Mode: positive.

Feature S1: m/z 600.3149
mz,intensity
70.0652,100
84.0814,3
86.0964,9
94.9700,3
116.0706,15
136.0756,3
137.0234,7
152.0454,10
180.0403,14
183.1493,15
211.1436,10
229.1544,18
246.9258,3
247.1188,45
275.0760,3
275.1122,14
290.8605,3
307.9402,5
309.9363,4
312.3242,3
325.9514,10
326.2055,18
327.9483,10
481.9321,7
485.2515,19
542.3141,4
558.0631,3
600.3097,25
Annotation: Tentative composition C29H42N7O7+. (p = 0.57). Retention time: 5.2 min.
Peak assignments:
70.0652: C4H8N+
86.0964: C5H12N+
116.0706: C5H10NO2+
137.0234: C7H5O3+
152.0454: C6H6N3O2+
180.0403: C7H6N3O3+
183.1493: C10H19N2O+
211.1436: C11H19N2O2+
229.1544: C11H21N2O3+
247.1188: C12H15N4O2+
275.1122: C12H19O7+
485.2515: C24H33N6O5+
600.3097: precursor

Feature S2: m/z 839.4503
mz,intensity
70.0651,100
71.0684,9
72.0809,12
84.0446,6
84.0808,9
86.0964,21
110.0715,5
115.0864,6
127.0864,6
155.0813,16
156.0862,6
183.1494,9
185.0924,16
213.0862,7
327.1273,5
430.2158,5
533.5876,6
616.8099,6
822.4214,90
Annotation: C41H60N9O10+; most likely C41H56N8O10 as [M+NH4]+. No structure assigned. The selected precursor is its M+1 isotope peak. (p = 0.91). Retention time: 5.4 min.

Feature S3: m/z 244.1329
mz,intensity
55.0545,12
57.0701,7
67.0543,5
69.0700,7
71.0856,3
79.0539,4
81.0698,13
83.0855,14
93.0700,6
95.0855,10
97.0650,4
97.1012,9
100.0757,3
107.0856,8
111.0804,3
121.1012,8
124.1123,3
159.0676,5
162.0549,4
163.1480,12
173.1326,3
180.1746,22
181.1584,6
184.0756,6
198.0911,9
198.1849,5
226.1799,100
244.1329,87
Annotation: Composition C15H18NO2+; not identified further. A better scan would help confirm this. Much of the strong signal is not assigned to this ion. Retention time: 5.5 min.

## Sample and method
Sample origin: Pseudomonas aeruginosa
Acquired on: Q Exactive
This injection: health: cystic fibrosis clinical isolate; extract: methanol; medium: Lysogeny Broth (LB); material: culture; strain: isolate VVP3
Data set: P aeruginosa specialized metabolome
